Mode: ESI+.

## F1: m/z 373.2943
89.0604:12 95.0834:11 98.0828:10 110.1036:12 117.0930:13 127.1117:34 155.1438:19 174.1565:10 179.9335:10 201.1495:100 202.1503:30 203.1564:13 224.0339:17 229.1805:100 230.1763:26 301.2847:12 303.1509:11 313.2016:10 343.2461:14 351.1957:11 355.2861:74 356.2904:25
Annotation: Best ion formula, uncertain: C21H41O5+. (p = 0.82). Observed at 473 s.
Peak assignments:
- 355.2861 = C21H39O4+ (loss of H2O)
- 343.2461 = C19H35O5+ (loss of C2H6)
- 229.1805 = C13H25O3+
- 201.1495 = C11H21O3+
- 155.1438 = C10H19O+
- 127.1117 = C8H15O+

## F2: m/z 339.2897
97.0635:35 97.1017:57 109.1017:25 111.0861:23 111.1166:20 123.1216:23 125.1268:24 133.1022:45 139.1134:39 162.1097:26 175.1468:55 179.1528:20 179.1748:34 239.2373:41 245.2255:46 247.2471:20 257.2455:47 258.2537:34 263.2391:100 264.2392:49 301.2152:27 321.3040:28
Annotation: Best ion formula, uncertain: C21H39O3+. Some main peaks are unassigned, so the spectrum may be mixed. Observed at 476 s.

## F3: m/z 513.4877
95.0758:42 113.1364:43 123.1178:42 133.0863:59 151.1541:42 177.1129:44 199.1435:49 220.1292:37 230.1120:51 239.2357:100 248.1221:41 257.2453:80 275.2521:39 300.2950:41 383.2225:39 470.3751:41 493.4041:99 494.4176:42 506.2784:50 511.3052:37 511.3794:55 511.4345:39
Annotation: Best ion formula, uncertain: C32H65O4+. Some main peaks are unassigned, so the spectrum may be mixed. Observed at 477 s.

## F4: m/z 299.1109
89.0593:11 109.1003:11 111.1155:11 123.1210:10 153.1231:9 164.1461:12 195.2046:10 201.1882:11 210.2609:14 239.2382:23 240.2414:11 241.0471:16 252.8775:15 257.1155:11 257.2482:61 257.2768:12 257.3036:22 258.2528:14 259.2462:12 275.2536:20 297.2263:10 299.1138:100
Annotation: Small ions: 111.1155 C8H15+, 89.0593 C4H9O2+. No confident formula. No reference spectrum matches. Observed at 479 s.

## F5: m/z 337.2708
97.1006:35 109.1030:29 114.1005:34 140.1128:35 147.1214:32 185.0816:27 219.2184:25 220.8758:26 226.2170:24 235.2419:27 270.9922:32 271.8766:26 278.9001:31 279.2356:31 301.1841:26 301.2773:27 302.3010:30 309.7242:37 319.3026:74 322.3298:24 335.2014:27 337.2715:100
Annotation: Composition C19H38NaO3+; not identified further. Another ion of the same compound would help confirm this. Some main peaks are unassigned, so the spectrum may be mixed. Observed at 496 s.

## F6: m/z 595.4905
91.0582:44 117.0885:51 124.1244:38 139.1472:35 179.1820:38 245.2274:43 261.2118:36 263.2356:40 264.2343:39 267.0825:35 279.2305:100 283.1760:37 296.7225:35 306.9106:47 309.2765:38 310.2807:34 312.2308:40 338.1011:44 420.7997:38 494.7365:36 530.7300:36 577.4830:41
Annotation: Best ion formula, uncertain: C36H67O6+. A better scan would help confirm this. Some main peaks are unassigned, so the spectrum may be mixed. Observed at 497 s.

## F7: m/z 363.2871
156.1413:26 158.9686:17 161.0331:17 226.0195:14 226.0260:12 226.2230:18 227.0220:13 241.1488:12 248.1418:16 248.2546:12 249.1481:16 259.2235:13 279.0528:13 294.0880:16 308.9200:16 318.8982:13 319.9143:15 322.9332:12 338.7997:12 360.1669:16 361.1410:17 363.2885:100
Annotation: Composition C21H40NaO3+; not identified further. Another ion of the same compound would help confirm this. Some main peaks are unassigned, so the spectrum may be mixed. Observed at 498 s.

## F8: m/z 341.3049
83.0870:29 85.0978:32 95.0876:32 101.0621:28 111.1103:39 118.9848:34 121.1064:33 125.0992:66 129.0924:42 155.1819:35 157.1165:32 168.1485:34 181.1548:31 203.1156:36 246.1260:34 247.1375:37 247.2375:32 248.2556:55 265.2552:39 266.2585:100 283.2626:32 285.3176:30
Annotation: Best ion formula, uncertain: C21H41O3+. Some main peaks are unassigned, so the spectrum may be mixed. Observed at 501 s.

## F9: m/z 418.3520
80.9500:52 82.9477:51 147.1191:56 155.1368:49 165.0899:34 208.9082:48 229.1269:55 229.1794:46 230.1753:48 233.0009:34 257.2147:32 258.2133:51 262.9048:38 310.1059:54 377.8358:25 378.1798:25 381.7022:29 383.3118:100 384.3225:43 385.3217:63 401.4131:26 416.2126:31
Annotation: Best ion formula, uncertain: C23H48NO5+. A better scan would help confirm this. Some main peaks are unassigned, so the spectrum may be mixed. Observed at 503 s.

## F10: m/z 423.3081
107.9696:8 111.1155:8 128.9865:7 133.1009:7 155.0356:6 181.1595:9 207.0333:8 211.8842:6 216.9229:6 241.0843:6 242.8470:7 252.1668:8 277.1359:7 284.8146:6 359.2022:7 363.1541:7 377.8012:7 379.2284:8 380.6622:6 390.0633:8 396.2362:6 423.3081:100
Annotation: Best ion formula, uncertain: C23H44NaO5+. Another ion of the same compound would help confirm this. Observed at 505 s.

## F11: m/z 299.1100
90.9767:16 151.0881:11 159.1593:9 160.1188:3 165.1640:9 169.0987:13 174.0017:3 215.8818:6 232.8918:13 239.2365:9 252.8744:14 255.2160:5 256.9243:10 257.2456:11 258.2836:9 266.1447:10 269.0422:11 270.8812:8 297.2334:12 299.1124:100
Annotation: Best ion formula, uncertain: C12H20NaO7+. Another ion of the same compound would help confirm this. Observed at 515 s.

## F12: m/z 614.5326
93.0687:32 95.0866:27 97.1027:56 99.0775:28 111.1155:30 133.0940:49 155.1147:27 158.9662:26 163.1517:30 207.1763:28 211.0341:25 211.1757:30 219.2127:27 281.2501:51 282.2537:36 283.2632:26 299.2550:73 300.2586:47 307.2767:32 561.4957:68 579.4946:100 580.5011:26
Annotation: Losses from the precursor: H2O + NH3 to 579.4946. Small ions: 111.1155 C8H15+, 95.0866 C7H11+. No confident formula. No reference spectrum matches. Observed at 519 s.

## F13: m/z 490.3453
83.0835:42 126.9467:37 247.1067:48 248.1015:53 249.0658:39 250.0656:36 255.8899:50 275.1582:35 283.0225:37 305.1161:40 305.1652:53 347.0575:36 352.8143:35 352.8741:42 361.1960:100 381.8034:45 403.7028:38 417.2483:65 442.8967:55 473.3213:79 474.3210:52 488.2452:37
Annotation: Candidate ion formulas, none certain: C24H48N3O7+, score 0.12. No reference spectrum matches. Observed at 526 s.

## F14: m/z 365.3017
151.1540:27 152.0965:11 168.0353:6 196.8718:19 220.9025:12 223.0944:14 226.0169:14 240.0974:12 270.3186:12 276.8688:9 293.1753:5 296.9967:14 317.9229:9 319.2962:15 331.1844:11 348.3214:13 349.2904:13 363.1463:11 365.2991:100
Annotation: Best ion formula, uncertain: C21H42NaO3+. Another ion of the same compound would help confirm this. Some main peaks are unassigned, so the spectrum may be mixed. Observed at 528 s.

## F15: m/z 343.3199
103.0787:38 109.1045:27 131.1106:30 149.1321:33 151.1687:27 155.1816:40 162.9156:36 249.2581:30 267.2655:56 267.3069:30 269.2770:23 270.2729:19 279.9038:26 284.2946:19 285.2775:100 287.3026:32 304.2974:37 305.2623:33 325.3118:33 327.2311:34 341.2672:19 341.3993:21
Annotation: Best ion formula, uncertain: C21H43O3+. Some main peaks are unassigned, so the spectrum may be mixed. Observed at 529 s.

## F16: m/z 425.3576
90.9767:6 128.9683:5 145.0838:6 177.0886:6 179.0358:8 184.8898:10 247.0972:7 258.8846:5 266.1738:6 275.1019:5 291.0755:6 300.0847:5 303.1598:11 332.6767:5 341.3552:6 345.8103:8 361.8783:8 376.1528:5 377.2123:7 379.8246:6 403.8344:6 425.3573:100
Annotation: Best ion formula, uncertain: C24H50NaO4+. Another ion of the same compound would help confirm this. Observed at 537 s.

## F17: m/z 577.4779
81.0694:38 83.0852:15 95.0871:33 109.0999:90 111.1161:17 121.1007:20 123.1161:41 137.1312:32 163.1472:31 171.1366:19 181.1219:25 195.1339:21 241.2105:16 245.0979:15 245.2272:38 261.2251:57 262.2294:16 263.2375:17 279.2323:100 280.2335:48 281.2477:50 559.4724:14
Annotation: Small ions: 111.1161 C8H15+, 83.0852 C6H11+. No confident formula. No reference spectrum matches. Observed at 540 s.

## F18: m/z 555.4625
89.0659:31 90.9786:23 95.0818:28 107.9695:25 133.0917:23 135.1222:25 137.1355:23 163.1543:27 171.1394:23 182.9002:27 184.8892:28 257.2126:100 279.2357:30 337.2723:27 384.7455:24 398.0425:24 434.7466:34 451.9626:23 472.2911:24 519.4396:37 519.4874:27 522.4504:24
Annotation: Best ion formula, uncertain: C33H63O6+. Some main peaks are unassigned, so the spectrum may be mixed. Observed at 541 s.

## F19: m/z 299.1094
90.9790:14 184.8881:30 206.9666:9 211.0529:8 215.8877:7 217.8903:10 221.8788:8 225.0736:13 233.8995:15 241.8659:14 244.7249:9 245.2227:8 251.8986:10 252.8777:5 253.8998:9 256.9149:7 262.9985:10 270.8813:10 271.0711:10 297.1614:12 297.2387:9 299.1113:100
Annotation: Best ion formula, uncertain: C12H20NaO7+. Observed at 545 s.

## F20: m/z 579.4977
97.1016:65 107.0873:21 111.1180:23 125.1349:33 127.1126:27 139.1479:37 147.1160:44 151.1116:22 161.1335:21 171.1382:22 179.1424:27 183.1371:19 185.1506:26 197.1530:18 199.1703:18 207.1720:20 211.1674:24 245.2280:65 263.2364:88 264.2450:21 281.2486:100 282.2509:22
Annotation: Ion C36H67O5+, likely [M+H]+ of C36H66O5; structure open. (p = 0.88). Observed at 555 s.
Peak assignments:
- 281.2486 = C18H33O2+
- 263.2364 = C18H31O+
- 245.2280 = C18H29+
- 211.1674 = C13H23O2+
- 199.1703 = C12H23O2+
- 197.1530 = C12H21O2+
- 183.1371 = C11H19O2+
- 179.1424 = C12H19O+
- 171.1382 = C10H19O2+
- 161.1335 = C12H17+
- 151.1116 = C10H15O+
- 147.1160 = C11H15+
- 139.1479 = C10H19+
- 127.1126 = C8H15O+
- 111.1180 = C8H15+
- 97.1016 = C7H13+
Ranked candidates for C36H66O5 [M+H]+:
- CCCCCCC(O)CC=CCCCCCCCC(=O)OC(CC=CCCCCCCCC(=O)O)CCCCCC (22%)
- CCCCCC=CCC(CCCCCCCCC(=O)O)OC(CC=CCCCCC)CCCCCCCCC(=O)O (5%)
- 10-[(Z)-10-hydroxyoctadec-12-enoyl]oxyoctadec-12-enoic acid, CCCCCC=CCC(O)CCCCCCCCC(=O)OC(CC=CCCCCC)CCCCCCCCC(=O)O (5%)
- CCCCCCC(CC=CCCCCCCCC(=O)O)OC(CC=CCCCCCCCC(=O)O)CCCCCC (4%)
- none of these (64%)

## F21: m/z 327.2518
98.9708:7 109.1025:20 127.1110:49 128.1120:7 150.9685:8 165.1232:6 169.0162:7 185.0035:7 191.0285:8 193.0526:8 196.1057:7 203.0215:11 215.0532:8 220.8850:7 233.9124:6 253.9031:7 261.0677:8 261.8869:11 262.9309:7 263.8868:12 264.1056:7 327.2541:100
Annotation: Best ion formula, uncertain: C19H35O4+. May be an in-source fragment. Observed at 555 s.

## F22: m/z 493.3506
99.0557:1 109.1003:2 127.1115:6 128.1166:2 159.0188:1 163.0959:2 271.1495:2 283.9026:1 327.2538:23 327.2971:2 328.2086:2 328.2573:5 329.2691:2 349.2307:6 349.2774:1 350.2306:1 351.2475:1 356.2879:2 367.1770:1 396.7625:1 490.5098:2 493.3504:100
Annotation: Best ion formula, uncertain: C27H50NaO6+. Observed at 558 s.
Peak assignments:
- 493.3504 = C27H50NaO6+ (precursor)
- 351.2475 = C19H36NaO4+
- 329.2691 = C19H37O4+
- 327.2538 = C19H35O4+
- 163.0959 = C7H15O4+
- 127.1115 = C8H15O+
- 109.1003 = C8H13+

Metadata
Source given for the study: Homo sapiens
Acquired on: maXis
Sample: method: UPLC-Q-TOF maXis positive mode; material: personal beauty product
Study: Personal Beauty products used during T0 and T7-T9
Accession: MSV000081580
